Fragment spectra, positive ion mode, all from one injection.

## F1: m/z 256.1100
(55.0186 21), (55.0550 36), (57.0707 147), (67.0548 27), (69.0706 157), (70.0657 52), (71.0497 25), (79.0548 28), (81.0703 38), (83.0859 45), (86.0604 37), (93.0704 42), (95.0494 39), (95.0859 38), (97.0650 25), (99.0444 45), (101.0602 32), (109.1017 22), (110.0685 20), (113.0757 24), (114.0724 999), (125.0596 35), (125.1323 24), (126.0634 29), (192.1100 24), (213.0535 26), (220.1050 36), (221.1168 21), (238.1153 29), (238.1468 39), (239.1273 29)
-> By mass alone: 70.0657 C4H8N+, 69.0706 C5H9+, 57.0707 C4H9+. tR 3.5 min.

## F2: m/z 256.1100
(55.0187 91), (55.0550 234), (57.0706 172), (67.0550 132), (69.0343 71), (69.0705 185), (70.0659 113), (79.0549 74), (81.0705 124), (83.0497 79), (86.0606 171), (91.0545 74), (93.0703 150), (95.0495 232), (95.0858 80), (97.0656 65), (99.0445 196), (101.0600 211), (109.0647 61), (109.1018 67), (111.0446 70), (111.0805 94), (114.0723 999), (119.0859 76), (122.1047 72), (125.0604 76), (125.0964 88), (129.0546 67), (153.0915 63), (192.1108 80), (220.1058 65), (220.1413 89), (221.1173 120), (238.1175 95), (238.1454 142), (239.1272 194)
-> Tentative composition C13H19ClNO2+. The call may need more than this one scan. Estimated probability 0.56. tR 3.5 min.
Ranked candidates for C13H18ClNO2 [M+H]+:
- Radafaxine, CC1NC(C)(C)COC1(O)c1cccc(Cl)c1, p=20%
- hydroxybupropion, CC(NC(C)(C)CO)C(=O)c1cccc(Cl)c1, p=3%
- 2-(4-chlorophenyl)-3,5,5-trimethylmorpholin-2-ol, CC1NC(C)(C)COC1(O)c1ccc(Cl)cc1, p=3%
- other, p=74%
Fragment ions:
- 153.0915 C9H13O2+ (loss of C4H6ClN)
- 125.0964 C8H13O+ (loss of C5H6ClNO)
- 125.0604 C7H9O2+ (loss of C6H10ClN)
- 119.0859 C9H11+ (loss of C4H8ClNO2)
- 111.0805 C7H11O+ (loss of C6H8ClNO)
- 111.0446 C6H7O2+ (loss of C7H12ClN)
- 109.1018 C8H13+ (loss of C5H6ClNO2)
- 109.0647 C7H9O+ (loss of C6H10ClNO)
- 101.0600 C5H9O2+ (loss of C8H10ClN)
- 99.0445 C5H7O2+ (loss of C8H12ClN)
- 97.0656 C6H9O+ (loss of C7H10ClNO)
- 95.0858 C7H11+ (loss of C6H8ClNO2)
- 95.0495 C6H7O+ (loss of C7H12ClNO)
- 93.0703 C7H9+ (loss of C6H10ClNO2)
- 91.0545 C7H7+ (loss of C6H12ClNO2)
- 86.0606 C4H8NO+ (loss of C9H11ClO)
- 83.0497 C5H7O+ (loss of C8H12ClNO)
- 81.0705 C6H9+ (loss of C7H10ClNO2)
- 79.0549 C6H7+ (loss of C7H12ClNO2)
- 70.0659 C4H8N+ (loss of C9H11ClO2)
- 69.0705 C5H9+ (loss of C8H10ClNO2)
- 69.0343 C4H5O+ (loss of C9H14ClNO)
- 67.0550 C5H7+ (loss of C8H12ClNO2)
- 57.0706 C4H9+ (loss of C9H10ClNO2)
- 55.0550 C4H7+
- 55.0187 C3H3O+

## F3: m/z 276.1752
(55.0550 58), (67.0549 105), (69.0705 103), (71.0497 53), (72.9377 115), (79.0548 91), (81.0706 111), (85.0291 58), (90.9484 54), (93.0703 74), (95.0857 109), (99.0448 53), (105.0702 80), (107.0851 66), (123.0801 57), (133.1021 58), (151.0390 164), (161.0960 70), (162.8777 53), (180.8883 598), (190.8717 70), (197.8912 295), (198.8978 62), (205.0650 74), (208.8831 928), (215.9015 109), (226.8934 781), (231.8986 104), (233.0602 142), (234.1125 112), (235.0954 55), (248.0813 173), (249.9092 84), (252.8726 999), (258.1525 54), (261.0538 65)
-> Tentative composition C20H22N+. Much of the strong signal is not assigned to this ion. tR 3.5 min.

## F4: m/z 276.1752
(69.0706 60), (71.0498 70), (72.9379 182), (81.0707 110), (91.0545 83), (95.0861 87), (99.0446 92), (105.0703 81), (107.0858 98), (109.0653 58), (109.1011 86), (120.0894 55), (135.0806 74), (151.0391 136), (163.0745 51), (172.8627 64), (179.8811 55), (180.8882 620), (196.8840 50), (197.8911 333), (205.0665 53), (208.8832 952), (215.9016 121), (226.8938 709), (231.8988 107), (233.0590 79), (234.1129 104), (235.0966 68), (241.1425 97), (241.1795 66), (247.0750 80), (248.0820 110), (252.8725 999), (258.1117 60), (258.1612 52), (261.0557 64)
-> Tentative composition C20H22N+. Much of the strong signal is not assigned to this ion. tR 3.5 min.

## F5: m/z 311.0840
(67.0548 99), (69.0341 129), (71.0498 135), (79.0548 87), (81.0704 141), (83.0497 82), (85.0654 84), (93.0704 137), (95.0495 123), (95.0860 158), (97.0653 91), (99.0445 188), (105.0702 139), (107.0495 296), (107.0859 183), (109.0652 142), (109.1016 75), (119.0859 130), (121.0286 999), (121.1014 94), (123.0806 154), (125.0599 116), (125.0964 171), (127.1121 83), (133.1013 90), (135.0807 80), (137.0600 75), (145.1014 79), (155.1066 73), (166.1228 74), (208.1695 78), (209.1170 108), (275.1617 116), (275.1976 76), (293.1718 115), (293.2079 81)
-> By mass alone: 145.1014 C11H13+, 119.0859 C9H11+, 109.1016 C8H13+, 107.0859 C8H11+, 105.0702 C8H9+, 95.0860 C7H11+, 93.0704 C7H9+, 85.0654 C5H9O+, 83.0497 C5H7O+, 81.0704 C6H9+, 79.0548 C6H7+, 71.0498 C4H7O+, 69.0341 C4H5O+, 67.0548 C5H7+. Formula candidates: C18H16O3P+ (88% of fragment height); C19H16ClO2+ (88% of fragment height). tR 3.5 min.

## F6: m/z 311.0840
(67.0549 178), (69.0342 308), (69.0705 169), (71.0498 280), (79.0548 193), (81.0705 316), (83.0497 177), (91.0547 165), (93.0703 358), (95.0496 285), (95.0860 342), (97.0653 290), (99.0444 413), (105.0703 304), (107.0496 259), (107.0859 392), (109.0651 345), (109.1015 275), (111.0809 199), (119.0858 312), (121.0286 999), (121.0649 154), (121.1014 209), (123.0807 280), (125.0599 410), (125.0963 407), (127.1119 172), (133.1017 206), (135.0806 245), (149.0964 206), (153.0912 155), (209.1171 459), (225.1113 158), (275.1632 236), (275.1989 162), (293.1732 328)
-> By mass alone: 119.0858 C9H11+, 109.1015 C8H13+, 107.0859 C8H11+, 105.0703 C8H9+, 95.0860 C7H11+, 93.0703 C7H9+, 91.0547 C7H7+, 83.0497 C5H7O+, 81.0705 C6H9+, 79.0548 C6H7+, 71.0498 C4H7O+, 69.0705 C5H9+, 69.0342 C4H5O+, 67.0549 C5H7+. Possible markers: 91.0547 (benzyl or tropylium). tR 3.5 min.

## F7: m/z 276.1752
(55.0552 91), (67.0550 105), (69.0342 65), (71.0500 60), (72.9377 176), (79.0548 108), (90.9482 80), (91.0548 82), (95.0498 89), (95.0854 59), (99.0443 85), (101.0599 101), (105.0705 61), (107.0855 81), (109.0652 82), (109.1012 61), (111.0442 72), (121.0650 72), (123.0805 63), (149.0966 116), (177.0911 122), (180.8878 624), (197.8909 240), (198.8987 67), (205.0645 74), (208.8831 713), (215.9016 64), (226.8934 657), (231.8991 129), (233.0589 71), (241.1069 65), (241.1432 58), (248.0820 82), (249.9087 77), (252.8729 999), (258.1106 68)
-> By mass alone: 109.1012 C8H13+, 105.0705 C8H9+, 95.0854 C7H11+, 91.0548 C7H7+, 79.0548 C6H7+, 71.0500 C4H7O+, 69.0342 C4H5O+, 67.0550 C5H7+, 55.0552 C4H7+. tR 3.5 min.

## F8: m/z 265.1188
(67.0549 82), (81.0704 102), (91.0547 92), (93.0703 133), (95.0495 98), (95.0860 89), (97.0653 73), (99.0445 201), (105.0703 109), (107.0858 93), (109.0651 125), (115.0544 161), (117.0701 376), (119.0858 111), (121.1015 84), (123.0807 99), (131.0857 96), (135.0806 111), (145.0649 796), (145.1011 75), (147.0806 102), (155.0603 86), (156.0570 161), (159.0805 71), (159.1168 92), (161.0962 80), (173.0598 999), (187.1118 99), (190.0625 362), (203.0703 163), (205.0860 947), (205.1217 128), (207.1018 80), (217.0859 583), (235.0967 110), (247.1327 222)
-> Tentative composition C13H17N2O4+. Estimated probability 0.60. tR 3.5 min.
Fragment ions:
- 207.1018 C12H15O3+ (loss of CH2N2O)
- 205.0860 C12H13O3+ (loss of CH4N2O)
- 203.0703 C12H11O3+ (loss of CH6N2O)
- 190.0625 C11H10O3+•
- 173.0598 C11H9O2+ (loss of C2H8N2O2)
- 161.0962 C11H13O+ (loss of C2H4N2O3)
- 159.1168 C12H15+ (loss of CH2N2O4)
- 159.0805 C11H11O+ (loss of C2H6N2O3)
- 156.0570 C11H8O+•
- 155.0603 C10H7N2+ (loss of C3H10O4)
- 147.0806 C10H11O+ (loss of C3H6N2O3)
- 145.1011 C11H13+ (loss of C2H4N2O4)
- 145.0649 C10H9O+ (loss of C3H8N2O3)
- 135.0806 C9H11O+ (loss of C4H6N2O3)
- 131.0857 C10H11+ (loss of C3H6N2O4)
- 123.0807 C8H11O+ (loss of C5H6N2O3)
- 121.1015 C9H13+ (loss of C4H4N2O4)
- 119.0858 C9H11+ (loss of C4H6N2O4)
- 117.0701 C9H9+ (loss of C4H8N2O4)
- 115.0544 C9H7+ (loss of C4H10N2O4)
- 109.0651 C7H9O+ (loss of C6H8N2O3)
- 107.0858 C8H11+ (loss of C5H6N2O4)
- 105.0703 C8H9+ (loss of C5H8N2O4)
- 99.0445 C5H7O2+ (loss of C8H10N2O2)
- 97.0653 C6H9O+ (loss of C7H8N2O3)
- 95.0860 C7H11+ (loss of C6H6N2O4)
- 95.0495 C6H7O+ (loss of C7H10N2O3)
- 93.0703 C7H9+ (loss of C6H8N2O4)
- 91.0547 C7H7+ (loss of C6H10N2O4)
- 81.0704 C6H9+ (loss of C7H8N2O4)
- 67.0549 C5H7+ (loss of C8H10N2O4)

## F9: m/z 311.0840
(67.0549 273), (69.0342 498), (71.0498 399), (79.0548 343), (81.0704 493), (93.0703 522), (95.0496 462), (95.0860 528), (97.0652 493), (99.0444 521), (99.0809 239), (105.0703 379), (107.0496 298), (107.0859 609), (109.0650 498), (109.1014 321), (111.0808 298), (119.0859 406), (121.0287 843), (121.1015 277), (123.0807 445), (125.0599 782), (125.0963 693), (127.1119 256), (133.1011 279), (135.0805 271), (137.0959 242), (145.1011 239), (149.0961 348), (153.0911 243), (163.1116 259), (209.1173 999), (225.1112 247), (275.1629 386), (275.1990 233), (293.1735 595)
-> By mass alone: 145.1011 C11H13+, 119.0859 C9H11+, 109.1014 C8H13+, 107.0859 C8H11+, 105.0703 C8H9+, 95.0860 C7H11+, 93.0703 C7H9+, 81.0704 C6H9+, 79.0548 C6H7+, 71.0498 C4H7O+, 69.0342 C4H5O+, 67.0549 C5H7+. tR 3.5 min.

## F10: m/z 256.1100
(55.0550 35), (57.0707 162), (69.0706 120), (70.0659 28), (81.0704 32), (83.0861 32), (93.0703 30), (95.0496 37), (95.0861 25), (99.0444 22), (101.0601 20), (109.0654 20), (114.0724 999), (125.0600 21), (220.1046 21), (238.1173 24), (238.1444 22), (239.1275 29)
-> By mass alone: 69.0706 C5H9+, 57.0707 C4H9+. tR 3.5 min.

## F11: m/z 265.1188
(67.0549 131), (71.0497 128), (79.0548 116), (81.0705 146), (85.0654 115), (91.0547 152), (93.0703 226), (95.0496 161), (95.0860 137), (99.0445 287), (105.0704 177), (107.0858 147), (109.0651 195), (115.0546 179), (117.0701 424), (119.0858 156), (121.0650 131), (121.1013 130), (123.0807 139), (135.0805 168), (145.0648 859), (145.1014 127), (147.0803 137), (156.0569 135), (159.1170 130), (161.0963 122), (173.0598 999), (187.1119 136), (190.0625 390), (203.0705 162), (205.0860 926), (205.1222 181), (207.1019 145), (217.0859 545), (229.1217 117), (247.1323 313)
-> Tentative composition C13H17N2O4+. Estimated probability 0.60. tR 3.5 min.
Fragment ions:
- 207.1019 C12H15O3+ (loss of CH2N2O)
- 205.0860 C12H13O3+ (loss of CH4N2O)
- 203.0705 C12H11O3+ (loss of CH6N2O)
- 190.0625 C11H10O3+•
- 173.0598 C11H9O2+ (loss of C2H8N2O2)
- 161.0963 C11H13O+ (loss of C2H4N2O3)
- 159.1170 C12H15+ (loss of CH2N2O4)
- 156.0569 C11H8O+•
- 147.0803 C10H11O+ (loss of C3H6N2O3)
- 145.1014 C11H13+ (loss of C2H4N2O4)
- 145.0648 C10H9O+ (loss of C3H8N2O3)
- 135.0805 C9H11O+ (loss of C4H6N2O3)
- 123.0807 C8H11O+ (loss of C5H6N2O3)
- 121.1013 C9H13+ (loss of C4H4N2O4)
- 121.0650 C8H9O+ (loss of C5H8N2O3)
- 119.0858 C9H11+ (loss of C4H6N2O4)
- 117.0701 C9H9+ (loss of C4H8N2O4)
- 115.0546 C9H7+ (loss of C4H10N2O4)
- 109.0651 C7H9O+ (loss of C6H8N2O3)
- 107.0858 C8H11+ (loss of C5H6N2O4)
- 105.0704 C8H9+ (loss of C5H8N2O4)
- 99.0445 C5H7O2+ (loss of C8H10N2O2)
- 95.0860 C7H11+ (loss of C6H6N2O4)
- 95.0496 C6H7O+ (loss of C7H10N2O3)
- 93.0703 C7H9+ (loss of C6H8N2O4)
- 91.0547 C7H7+ (loss of C6H10N2O4)
- 85.0654 C5H9O+ (loss of C8H8N2O3)
- 81.0705 C6H9+ (loss of C7H8N2O4)
- 79.0548 C6H7+ (loss of C7H10N2O4)
- 71.0497 C4H7O+ (loss of C9H10N2O3)
- 67.0549 C5H7+ (loss of C8H10N2O4)

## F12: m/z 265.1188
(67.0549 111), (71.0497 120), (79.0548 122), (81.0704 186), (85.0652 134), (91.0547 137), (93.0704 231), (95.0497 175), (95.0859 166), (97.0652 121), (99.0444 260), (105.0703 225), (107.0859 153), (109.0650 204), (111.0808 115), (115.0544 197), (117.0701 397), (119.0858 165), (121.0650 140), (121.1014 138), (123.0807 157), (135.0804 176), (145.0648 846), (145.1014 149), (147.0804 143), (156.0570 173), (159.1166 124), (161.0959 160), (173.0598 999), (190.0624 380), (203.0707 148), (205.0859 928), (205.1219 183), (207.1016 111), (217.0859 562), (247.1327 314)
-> Tentative composition C13H17N2O4+. Estimated probability 0.60. tR 3.5 min.
Fragment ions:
- 207.1016 C12H15O3+ (loss of CH2N2O)
- 205.0859 C12H13O3+ (loss of CH4N2O)
- 203.0707 C12H11O3+ (loss of CH6N2O)
- 190.0624 C11H10O3+•
- 173.0598 C11H9O2+ (loss of C2H8N2O2)
- 161.0959 C11H13O+ (loss of C2H4N2O3)
- 159.1166 C12H15+ (loss of CH2N2O4)
- 156.0570 C11H8O+•
- 147.0804 C10H11O+ (loss of C3H6N2O3)
- 145.1014 C11H13+ (loss of C2H4N2O4)
- 145.0648 C10H9O+ (loss of C3H8N2O3)
- 135.0804 C9H11O+ (loss of C4H6N2O3)
- 123.0807 C8H11O+ (loss of C5H6N2O3)
- 121.1014 C9H13+ (loss of C4H4N2O4)
- 121.0650 C8H9O+ (loss of C5H8N2O3)
- 119.0858 C9H11+ (loss of C4H6N2O4)
- 117.0701 C9H9+ (loss of C4H8N2O4)
- 115.0544 C9H7+ (loss of C4H10N2O4)
- 111.0808 C7H11O+ (loss of C6H6N2O3)
- 109.0650 C7H9O+ (loss of C6H8N2O3)
- 107.0859 C8H11+ (loss of C5H6N2O4)
- 105.0703 C8H9+ (loss of C5H8N2O4)
- 99.0444 C5H7O2+ (loss of C8H10N2O2)
- 97.0652 C6H9O+ (loss of C7H8N2O3)
- 95.0859 C7H11+ (loss of C6H6N2O4)
- 95.0497 C6H7O+ (loss of C7H10N2O3)
- 93.0704 C7H9+ (loss of C6H8N2O4)
- 91.0547 C7H7+ (loss of C6H10N2O4)
- 85.0652 C5H9O+ (loss of C8H8N2O3)
- 81.0704 C6H9+ (loss of C7H8N2O4)
- 79.0548 C6H7+ (loss of C7H10N2O4)
- 71.0497 C4H7O+ (loss of C9H10N2O3)
- 67.0549 C5H7+ (loss of C8H10N2O4)

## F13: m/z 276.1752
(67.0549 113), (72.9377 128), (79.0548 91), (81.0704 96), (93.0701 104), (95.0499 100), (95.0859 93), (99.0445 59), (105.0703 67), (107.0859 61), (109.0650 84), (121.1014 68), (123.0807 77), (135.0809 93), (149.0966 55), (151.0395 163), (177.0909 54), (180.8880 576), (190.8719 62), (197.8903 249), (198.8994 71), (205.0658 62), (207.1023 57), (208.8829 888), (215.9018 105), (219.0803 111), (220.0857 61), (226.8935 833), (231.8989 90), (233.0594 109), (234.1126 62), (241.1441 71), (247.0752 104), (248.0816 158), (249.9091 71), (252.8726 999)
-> Tentative composition C20H22N+. Much of the strong signal is not assigned to this ion. tR 3.5 min.

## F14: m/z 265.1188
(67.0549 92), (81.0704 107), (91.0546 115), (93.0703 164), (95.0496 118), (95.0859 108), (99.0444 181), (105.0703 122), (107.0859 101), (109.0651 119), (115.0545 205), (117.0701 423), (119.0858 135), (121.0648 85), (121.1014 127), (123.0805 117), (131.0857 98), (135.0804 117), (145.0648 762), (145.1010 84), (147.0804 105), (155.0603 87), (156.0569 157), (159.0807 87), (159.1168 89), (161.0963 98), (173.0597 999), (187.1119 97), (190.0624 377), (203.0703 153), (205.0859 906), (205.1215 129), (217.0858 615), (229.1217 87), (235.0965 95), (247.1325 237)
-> Tentative composition C13H17N2O4+. Estimated probability 0.60. tR 3.5 min.
Fragment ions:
- 205.0859 C12H13O3+ (loss of CH4N2O)
- 203.0703 C12H11O3+ (loss of CH6N2O)
- 190.0624 C11H10O3+•
- 173.0597 C11H9O2+ (loss of C2H8N2O2)
- 161.0963 C11H13O+ (loss of C2H4N2O3)
- 159.1168 C12H15+ (loss of CH2N2O4)
- 159.0807 C11H11O+ (loss of C2H6N2O3)
- 156.0569 C11H8O+•
- 155.0603 C10H7N2+ (loss of C3H10O4)
- 147.0804 C10H11O+ (loss of C3H6N2O3)
- 145.1010 C11H13+ (loss of C2H4N2O4)
- 145.0648 C10H9O+ (loss of C3H8N2O3)
- 135.0804 C9H11O+ (loss of C4H6N2O3)
- 131.0857 C10H11+ (loss of C3H6N2O4)
- 123.0805 C8H11O+ (loss of C5H6N2O3)
- 121.1014 C9H13+ (loss of C4H4N2O4)
- 121.0648 C8H9O+ (loss of C5H8N2O3)
- 119.0858 C9H11+ (loss of C4H6N2O4)
- 117.0701 C9H9+ (loss of C4H8N2O4)
- 115.0545 C9H7+ (loss of C4H10N2O4)
- 109.0651 C7H9O+ (loss of C6H8N2O3)
- 107.0859 C8H11+ (loss of C5H6N2O4)
- 105.0703 C8H9+ (loss of C5H8N2O4)
- 99.0444 C5H7O2+ (loss of C8H10N2O2)
- 95.0859 C7H11+ (loss of C6H6N2O4)
- 95.0496 C6H7O+ (loss of C7H10N2O3)
- 93.0703 C7H9+ (loss of C6H8N2O4)
- 91.0546 C7H7+ (loss of C6H10N2O4)
- 81.0704 C6H9+ (loss of C7H8N2O4)
- 67.0549 C5H7+ (loss of C8H10N2O4)

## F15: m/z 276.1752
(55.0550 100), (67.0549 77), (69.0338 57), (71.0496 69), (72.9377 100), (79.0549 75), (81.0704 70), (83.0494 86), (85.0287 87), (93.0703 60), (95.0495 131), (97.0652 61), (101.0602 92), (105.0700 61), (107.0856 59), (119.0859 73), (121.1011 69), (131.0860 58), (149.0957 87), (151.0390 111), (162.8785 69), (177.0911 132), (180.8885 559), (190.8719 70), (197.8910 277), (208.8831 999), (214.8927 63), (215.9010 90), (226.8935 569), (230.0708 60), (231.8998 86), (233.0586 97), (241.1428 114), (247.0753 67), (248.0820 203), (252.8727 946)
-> Tentative composition C20H22N+. Much of the strong signal is not assigned to this ion. tR 3.5 min.

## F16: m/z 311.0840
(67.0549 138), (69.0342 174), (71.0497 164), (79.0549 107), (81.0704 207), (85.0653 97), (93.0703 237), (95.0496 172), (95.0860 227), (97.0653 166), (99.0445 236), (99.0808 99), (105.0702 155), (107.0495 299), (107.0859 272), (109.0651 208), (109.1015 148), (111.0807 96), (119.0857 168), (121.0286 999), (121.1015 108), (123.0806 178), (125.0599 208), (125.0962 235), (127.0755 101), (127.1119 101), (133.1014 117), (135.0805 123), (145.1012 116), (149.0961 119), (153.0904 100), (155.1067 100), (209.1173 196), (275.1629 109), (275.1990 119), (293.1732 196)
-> By mass alone: 145.1012 C11H13+, 119.0857 C9H11+, 109.1015 C8H13+, 107.0859 C8H11+, 105.0702 C8H9+, 95.0860 C7H11+, 93.0703 C7H9+, 81.0704 C6H9+, 79.0549 C6H7+, 71.0497 C4H7O+, 69.0342 C4H5O+, 67.0549 C5H7+. Formula candidates: C18H16O3P+ (91% of fragment height); C19H16ClO2+ (91% of fragment height). tR 3.5 min.

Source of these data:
Source given for the study: chemicals
Instrument: Q Exactive Plus
Study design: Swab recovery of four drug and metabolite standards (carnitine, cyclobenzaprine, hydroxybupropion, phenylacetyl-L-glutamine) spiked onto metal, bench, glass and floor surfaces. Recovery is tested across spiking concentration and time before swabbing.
Setting: Metal surface
Time: 10080 min
Dose: 0.00001 uM
Material: cyclobenzaprine
Study: Swabbing Project Massive Documents data
